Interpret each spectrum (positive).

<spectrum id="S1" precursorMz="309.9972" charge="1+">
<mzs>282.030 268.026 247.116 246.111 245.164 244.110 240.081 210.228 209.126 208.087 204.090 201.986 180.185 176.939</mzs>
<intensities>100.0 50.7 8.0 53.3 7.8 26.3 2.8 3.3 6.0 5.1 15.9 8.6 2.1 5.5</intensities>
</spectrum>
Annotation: Likely inorganic or metal-containing ion. A better scan would help confirm this. tR 7 s. Collision energy 35.

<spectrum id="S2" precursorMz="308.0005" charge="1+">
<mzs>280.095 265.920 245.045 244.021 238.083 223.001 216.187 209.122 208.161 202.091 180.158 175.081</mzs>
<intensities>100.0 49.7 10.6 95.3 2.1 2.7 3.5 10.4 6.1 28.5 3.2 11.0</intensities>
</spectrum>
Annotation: Likely inorganic or metal-containing ion. A better scan would help confirm this. tR 14 s. Collision energy 35.

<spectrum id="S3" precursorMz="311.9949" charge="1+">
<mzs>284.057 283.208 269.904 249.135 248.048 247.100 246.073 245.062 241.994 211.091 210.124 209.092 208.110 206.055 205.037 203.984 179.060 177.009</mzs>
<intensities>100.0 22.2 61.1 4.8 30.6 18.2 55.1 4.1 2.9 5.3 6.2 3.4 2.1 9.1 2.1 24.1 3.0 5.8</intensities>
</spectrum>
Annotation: Likely inorganic or metal-containing ion. A better scan would help confirm this. tR 19 s. Collision energy 35.

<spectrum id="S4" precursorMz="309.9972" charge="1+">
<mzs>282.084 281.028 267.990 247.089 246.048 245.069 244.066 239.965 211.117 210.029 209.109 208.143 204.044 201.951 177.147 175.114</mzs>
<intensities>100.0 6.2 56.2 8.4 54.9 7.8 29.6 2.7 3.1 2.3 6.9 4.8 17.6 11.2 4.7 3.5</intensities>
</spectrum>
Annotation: Likely inorganic or metal-containing ion. A better scan would help confirm this. tR 35 s. Collision energy 35.

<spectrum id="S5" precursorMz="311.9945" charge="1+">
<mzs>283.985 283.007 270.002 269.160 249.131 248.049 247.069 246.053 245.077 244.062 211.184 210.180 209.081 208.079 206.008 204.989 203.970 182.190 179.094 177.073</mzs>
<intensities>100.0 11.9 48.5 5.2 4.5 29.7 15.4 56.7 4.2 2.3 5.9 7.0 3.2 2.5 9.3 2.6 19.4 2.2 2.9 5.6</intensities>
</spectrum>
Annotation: Likely inorganic or metal-containing ion. A better scan would help confirm this. tR 58 s. Collision energy 35.

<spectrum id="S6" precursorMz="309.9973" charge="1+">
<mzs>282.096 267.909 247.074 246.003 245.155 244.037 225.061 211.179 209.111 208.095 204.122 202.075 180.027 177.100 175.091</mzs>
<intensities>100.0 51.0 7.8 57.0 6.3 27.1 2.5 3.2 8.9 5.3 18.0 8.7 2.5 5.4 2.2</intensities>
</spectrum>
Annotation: Likely inorganic or metal-containing ion. A better scan would help confirm this. tR 66 s. Collision energy 35.

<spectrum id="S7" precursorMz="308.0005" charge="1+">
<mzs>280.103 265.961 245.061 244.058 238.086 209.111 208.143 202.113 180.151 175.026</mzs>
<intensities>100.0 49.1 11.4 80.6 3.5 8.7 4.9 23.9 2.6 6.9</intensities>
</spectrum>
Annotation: Likely inorganic or metal-containing ion. A better scan would help confirm this. tR 100 s. Collision energy 35.

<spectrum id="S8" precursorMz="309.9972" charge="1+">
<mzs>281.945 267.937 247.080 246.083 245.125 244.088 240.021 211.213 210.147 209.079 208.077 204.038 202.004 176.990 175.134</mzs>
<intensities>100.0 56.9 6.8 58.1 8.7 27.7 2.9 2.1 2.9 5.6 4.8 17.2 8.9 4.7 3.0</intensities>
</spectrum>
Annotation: Likely inorganic or metal-containing ion. tR 133 s. Collision energy 35.

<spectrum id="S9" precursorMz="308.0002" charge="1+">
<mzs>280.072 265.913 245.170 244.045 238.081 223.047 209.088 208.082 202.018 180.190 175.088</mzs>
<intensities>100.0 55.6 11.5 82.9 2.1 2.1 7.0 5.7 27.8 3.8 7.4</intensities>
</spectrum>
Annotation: Likely inorganic or metal-containing ion. A better scan would help confirm this. tR 138 s. Collision energy 35.

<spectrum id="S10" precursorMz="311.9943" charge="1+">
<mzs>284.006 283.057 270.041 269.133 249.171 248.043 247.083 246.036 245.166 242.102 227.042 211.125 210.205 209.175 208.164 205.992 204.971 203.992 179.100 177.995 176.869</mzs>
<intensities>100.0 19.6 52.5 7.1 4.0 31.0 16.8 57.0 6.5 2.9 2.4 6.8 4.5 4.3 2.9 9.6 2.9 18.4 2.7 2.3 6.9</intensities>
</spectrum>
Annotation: Likely inorganic or metal-containing ion. A better scan would help confirm this. tR 139 s. Collision energy 35.

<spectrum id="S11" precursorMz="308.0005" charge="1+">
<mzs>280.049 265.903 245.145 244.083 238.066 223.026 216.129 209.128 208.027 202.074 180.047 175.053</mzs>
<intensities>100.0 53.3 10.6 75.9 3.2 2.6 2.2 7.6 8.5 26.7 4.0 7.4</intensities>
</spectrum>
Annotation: Likely inorganic or metal-containing ion. A better scan would help confirm this. tR 171 s. Collision energy 35.

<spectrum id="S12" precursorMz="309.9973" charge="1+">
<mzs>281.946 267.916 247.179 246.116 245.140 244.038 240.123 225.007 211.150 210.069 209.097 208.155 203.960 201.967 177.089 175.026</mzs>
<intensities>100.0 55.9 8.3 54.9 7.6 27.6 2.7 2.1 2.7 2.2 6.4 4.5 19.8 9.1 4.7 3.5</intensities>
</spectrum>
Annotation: Likely inorganic or metal-containing ion. A better scan would help confirm this. tR 206 s. Collision energy 35.

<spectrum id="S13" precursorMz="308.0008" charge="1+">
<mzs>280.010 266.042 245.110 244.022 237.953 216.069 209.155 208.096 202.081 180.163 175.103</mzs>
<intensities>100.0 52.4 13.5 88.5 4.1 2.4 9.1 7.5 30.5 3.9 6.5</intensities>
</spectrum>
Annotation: Likely inorganic or metal-containing ion. A better scan would help confirm this. tR 211 s. Collision energy 35.

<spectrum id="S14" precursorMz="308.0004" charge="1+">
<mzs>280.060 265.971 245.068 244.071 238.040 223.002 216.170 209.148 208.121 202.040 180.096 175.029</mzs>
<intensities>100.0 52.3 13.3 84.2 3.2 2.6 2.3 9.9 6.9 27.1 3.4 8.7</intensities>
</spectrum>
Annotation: Likely inorganic or metal-containing ion. A better scan would help confirm this. tR 234 s. Collision energy 35.

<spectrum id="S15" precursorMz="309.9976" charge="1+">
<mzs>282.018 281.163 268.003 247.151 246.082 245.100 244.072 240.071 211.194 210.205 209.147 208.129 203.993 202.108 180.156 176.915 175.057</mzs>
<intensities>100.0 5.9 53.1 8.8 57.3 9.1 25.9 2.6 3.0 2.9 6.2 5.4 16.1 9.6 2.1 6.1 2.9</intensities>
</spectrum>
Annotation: Likely inorganic or metal-containing ion. A better scan would help confirm this. tR 236 s. Collision energy 35.

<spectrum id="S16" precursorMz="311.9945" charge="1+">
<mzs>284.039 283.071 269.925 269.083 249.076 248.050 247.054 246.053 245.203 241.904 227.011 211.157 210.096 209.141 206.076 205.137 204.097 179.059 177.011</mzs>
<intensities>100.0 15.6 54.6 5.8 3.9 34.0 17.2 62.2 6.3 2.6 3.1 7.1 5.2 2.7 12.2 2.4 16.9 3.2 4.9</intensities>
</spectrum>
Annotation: Likely metal adduct ion. A better scan would help confirm this. tR 247 s. Collision energy 35.

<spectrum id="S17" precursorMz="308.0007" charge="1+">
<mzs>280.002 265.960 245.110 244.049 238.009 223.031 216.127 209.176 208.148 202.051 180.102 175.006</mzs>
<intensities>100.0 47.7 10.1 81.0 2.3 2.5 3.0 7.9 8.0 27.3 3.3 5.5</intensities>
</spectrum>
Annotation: Likely inorganic or metal-containing ion. A better scan would help confirm this. tR 299 s. Collision energy 35.

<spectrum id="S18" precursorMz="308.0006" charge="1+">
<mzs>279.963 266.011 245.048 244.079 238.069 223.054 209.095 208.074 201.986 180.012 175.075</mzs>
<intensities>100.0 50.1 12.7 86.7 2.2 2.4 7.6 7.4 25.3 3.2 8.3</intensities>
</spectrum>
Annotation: Likely inorganic or metal-containing ion. A better scan would help confirm this. tR 324 s. Collision energy 35.

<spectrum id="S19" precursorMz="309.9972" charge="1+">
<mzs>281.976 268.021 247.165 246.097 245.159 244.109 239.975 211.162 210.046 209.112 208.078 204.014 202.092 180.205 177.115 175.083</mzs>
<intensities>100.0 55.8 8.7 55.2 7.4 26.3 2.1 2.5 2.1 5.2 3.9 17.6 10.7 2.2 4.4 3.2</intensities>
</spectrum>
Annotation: Likely inorganic or metal-containing ion. A better scan would help confirm this. tR 326 s. Collision energy 35.

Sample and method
Species named by the depositors: Brassica oleracea var. capitata
Instrument: LTQ-FT (Thermo Fisher Scientific)
Run details: tissue: leaf; organism: Brassica oleracea var. capitata; cultivar: T-767
Study: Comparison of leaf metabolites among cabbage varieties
